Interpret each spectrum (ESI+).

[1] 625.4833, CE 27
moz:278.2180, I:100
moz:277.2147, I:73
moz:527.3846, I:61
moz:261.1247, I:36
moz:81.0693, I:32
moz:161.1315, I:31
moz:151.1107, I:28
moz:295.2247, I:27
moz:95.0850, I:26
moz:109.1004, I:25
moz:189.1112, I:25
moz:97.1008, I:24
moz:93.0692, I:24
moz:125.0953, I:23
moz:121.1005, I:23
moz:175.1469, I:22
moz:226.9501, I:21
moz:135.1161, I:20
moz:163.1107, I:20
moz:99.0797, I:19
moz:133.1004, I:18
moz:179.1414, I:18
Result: Small ions: 135.1161 C10H15+, 133.1004 C10H13+, 121.1005 C9H13+, 97.1008 C7H13+, 95.0850 C7H11+, 93.0692 C7H9+. No formula scored well. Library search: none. RT = 382 s

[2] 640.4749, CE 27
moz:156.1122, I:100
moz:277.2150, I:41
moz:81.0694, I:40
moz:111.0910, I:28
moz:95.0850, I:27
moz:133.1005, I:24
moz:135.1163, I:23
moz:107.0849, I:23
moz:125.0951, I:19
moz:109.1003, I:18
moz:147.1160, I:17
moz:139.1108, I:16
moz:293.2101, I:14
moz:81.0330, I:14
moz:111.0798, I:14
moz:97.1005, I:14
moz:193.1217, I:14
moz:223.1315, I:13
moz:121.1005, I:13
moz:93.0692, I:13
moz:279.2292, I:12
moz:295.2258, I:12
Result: Small ions: 147.1160 C11H15+, 135.1163 C10H15+, 133.1005 C10H13+, 121.1005 C9H13+, 111.0910 C6H11N2+, 107.0849 C8H11+, 97.1005 C7H13+, 95.0850 C7H11+, 93.0692 C7H9+, 81.0694 C6H9+. No formula scored well. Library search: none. RT = 384 s

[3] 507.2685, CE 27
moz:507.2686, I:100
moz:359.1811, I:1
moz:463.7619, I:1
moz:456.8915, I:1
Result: Ion formula C29H40NaO6+; adduct and structure open. This ion alone may not settle the call. RT = 386 s

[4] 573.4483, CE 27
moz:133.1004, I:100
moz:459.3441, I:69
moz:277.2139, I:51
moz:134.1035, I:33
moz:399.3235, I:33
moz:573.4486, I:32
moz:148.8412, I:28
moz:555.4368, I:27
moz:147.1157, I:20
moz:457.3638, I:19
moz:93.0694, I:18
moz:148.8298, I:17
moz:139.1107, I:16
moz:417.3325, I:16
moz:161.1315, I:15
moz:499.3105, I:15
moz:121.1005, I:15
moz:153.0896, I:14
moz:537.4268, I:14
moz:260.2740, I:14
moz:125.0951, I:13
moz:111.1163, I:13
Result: Precursor loses H2O to 555.4368, 2 H2O to 537.4268. Candidate ion formulas, none certain: C36H61O5+, score 0.56; C31H61N2O7+, score 0.43. If C36H61O5+: assigned ions: 555.4368 C36H59O4+, 537.4268 C36H57O3+, 459.3441 C29H47O4+, 457.3638 C30H49O3+, 417.3325 C27H45O3+, 399.3235 C27H43O2+, 277.2139 C18H29O2+, 161.1315 C12H17+, 153.0896 C9H13O2+, 147.1157 C11H15+, 139.1107 C9H15O+, 133.1004 C10H13+, 125.0951 C8H13O+, 121.1005 C9H13+, 111.1163 C8H15+, 93.0694 C7H9+. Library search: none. RT = 381 s

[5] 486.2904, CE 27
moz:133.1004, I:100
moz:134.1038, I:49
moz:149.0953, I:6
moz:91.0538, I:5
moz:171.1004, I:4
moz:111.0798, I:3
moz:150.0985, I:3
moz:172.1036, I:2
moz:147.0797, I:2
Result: [M+H]+ of C29H40O6; best candidate, uncertain: CCCc1ccc(C2OC(C(O)CO)C3OC(c4ccc(CCC)cc4)OC(CCC)C3O2)cc1. The selected precursor is its M+1 isotope peak. (p = 0.64). RT = 380 s

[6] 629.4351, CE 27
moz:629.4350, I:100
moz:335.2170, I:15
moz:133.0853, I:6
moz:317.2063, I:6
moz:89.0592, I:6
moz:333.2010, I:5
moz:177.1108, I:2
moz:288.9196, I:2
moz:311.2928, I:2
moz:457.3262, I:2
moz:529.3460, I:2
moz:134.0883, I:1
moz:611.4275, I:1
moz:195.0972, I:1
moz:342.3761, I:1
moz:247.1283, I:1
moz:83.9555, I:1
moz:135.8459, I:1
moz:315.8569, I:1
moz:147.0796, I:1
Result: Ion C36H62NaO7+, likely [M+Na]+ of C36H62O7; structure open. (p = 0.75). RT = 382 s.
Peak assignments: 147.0796 C10H11O+; 195.0972 C9H16NaO3+; 247.1283 C13H20NaO3+; 311.2928 C20H39O2+; 317.2063 C18H30NaO3+; 333.2010 C18H30NaO4+; 529.3460 C30H50NaO6+; 611.4275 C36H60NaO6+ (loss of H2O); 629.4350 precursor

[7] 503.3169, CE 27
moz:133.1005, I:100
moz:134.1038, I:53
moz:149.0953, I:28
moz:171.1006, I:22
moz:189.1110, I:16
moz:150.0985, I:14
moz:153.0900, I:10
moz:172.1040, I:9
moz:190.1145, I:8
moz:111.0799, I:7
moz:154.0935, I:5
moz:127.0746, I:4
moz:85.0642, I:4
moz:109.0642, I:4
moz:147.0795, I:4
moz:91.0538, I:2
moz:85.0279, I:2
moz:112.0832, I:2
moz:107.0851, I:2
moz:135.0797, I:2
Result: Likely CCCc1ccc(C2OC(C(O)CO)C3OC(c4ccc(CCC)cc4)OC(CCC)C3O2)cc1 (C29H40O6, [M+NH4]+). The selected precursor is its M+1 isotope peak. (p = 0.75). RT = 380 s

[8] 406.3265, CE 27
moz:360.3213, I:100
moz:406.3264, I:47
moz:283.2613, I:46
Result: Ion formula C23H45NNaO3+; adduct and structure open. This scan alone may not settle the call. (p = 0.90). RT = 386 s.
Structure candidates for C23H45NO3 [M+Na]+, most likely first: Serinolamide A, CCCCCCCCCCCCCC=CCCC(=O)N(C)C(CO)COC: 0.21; something else: 0.79
Peak assignments: 283.2613 C18H35O2+; 360.3213 C22H43NNaO+ (loss of CH2O2); 406.3264 precursor

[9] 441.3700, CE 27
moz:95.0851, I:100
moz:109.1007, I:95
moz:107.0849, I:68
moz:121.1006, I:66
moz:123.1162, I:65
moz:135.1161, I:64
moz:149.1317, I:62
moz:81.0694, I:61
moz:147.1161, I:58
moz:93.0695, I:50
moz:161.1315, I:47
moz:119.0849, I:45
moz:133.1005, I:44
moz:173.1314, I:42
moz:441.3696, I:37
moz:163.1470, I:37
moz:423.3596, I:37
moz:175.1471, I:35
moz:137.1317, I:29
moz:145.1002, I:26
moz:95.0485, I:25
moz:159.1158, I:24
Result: Ion formula C30H49O2+; adduct and structure open. This scan alone may not settle the call. (p = 0.98). RT = 384 s.
Structure candidates for C30H48O2 [M+H]+, most likely first: allobetulone, CC1(C)CCC23CCC4(C)C(CCC5C6(C)CCC(=O)C(C)(C)C6CCC54C)C2C1OC3: 0.07; Betulinaldehyde, C=C(C)C1CCC2(C=O)CCC3(C)C(CCC4C5(C)CCC(O)C(C)(C)C5CCC43C)C12: 0.04; CC1(C)CCC23CCC4(C)C(CCC5C6(C)C(=O)CCC(C)(C)C6CCC54C)C2C1OC3: 0.03; C=C(C=O)C1CCC2(C)CCC3(C)C(CCC4C5(C)CCC(O)C(C)(C)C5CCC43C)C12: 0.03; something else: 0.83
Peak assignments: 81.0694 C6H9+; 93.0695 C7H9+; 95.0485 C6H7O+; 95.0851 C7H11+; 107.0849 C8H11+; 109.1007 C8H13+; 119.0849 C9H11+; 121.1006 C9H13+; 123.1162 C9H15+; 133.1005 C10H13+; 135.1161 C10H15+; 137.1317 C10H17+; 145.1002 C11H13+; 147.1161 C11H15+; 149.1317 C11H17+; 159.1158 C12H15+; 161.1315 C12H17+; 163.1470 C12H19+; 173.1314 C13H17+; 175.1471 C13H19+; 423.3596 C30H47O+ (loss of H2O); 441.3696 precursor

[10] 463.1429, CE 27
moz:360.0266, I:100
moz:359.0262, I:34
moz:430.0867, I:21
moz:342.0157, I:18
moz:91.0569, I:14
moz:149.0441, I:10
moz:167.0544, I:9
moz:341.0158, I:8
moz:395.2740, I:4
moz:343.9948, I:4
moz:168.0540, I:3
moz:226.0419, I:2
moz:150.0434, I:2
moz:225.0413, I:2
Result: Likely siloxane background ion. This scan alone may not settle the call. (p = 0.93). RT = 386 s

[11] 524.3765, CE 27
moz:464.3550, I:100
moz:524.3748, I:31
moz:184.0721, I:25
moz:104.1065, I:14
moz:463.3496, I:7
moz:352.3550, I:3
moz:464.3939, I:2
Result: Ion formula C32H52NaO4+; adduct and structure open. The selected precursor is its M+1 isotope peak. RT = 382 s

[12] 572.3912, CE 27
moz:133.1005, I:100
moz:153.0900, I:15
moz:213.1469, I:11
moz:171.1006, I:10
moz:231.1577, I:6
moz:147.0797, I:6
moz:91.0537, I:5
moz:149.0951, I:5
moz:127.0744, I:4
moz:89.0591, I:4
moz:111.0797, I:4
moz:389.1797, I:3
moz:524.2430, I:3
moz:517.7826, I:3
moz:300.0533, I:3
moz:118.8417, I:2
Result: Ion C34H54NO6+, likely [M+NH4]+ of C34H50O6; structure open. (p = 0.89). RT = 383 s.
Peak assignments: 91.0537 C7H7+; 127.0744 C7H11O2+; 133.1005 C10H13+; 147.0797 C10H11O+; 149.0951 C10H13O+; 153.0900 C9H13O2+; 171.1006 C9H15O3+; 213.1469 C12H21O3+; 231.1577 C12H23O4+

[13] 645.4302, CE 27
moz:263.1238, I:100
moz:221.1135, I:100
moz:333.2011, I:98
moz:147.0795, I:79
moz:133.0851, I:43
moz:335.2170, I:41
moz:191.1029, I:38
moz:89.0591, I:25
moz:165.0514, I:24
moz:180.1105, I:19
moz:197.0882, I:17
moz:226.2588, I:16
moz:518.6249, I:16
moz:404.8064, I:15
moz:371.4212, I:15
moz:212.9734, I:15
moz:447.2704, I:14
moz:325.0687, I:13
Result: Tentative composition C36H62NaO8+. This ion alone may not settle the call. (p = 0.67). RT = 382 s.
Peak assignments: 147.0795 C10H11O+; 165.0514 C7H10NaO3+; 191.1029 C10H16NaO2+; 221.1135 C11H18NaO3+; 263.1238 C13H20NaO4+; 333.2011 C18H30NaO4+

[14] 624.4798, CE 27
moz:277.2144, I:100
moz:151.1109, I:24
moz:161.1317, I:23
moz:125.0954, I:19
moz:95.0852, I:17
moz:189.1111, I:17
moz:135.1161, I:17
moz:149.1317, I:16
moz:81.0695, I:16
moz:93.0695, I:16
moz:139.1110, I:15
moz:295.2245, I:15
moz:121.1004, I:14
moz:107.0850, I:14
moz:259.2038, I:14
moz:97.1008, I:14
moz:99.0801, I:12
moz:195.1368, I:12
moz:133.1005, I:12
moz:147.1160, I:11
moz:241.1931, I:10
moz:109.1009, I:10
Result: Tentative composition C36H66NO7+. (p = 0.51). RT = 382 s.
Peak assignments: 81.0695 C6H9+; 93.0695 C7H9+; 95.0852 C7H11+; 97.1008 C7H13+; 99.0801 C6H11O+; 107.0850 C8H11+; 109.1009 C8H13+; 121.1004 C9H13+; 125.0954 C8H13O+; 133.1005 C10H13+; 135.1161 C10H15+; 139.1110 C9H15O+; 147.1160 C11H15+; 149.1317 C11H17+; 151.1109 C10H15O+; 161.1317 C12H17+; 189.1111 C9H17O4+; 195.1368 C12H19O2+; 241.1931 C18H25+; 259.2038 C18H27O+; 277.2144 C18H29O2+; 295.2245 C18H31O3+

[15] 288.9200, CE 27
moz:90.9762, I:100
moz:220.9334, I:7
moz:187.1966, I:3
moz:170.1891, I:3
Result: Likely inorganic or metal-containing ion. (p = 0.65). RT = 386 s

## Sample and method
Organism: Helicoverpa armigera
Instrument: Thermo Fusion Tribrid Orbitrap
Treatment: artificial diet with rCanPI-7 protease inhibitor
Method: positive mode
Material: whole larvae
Medium: artificial diet
Time: mid response (12-24 h)
Sample: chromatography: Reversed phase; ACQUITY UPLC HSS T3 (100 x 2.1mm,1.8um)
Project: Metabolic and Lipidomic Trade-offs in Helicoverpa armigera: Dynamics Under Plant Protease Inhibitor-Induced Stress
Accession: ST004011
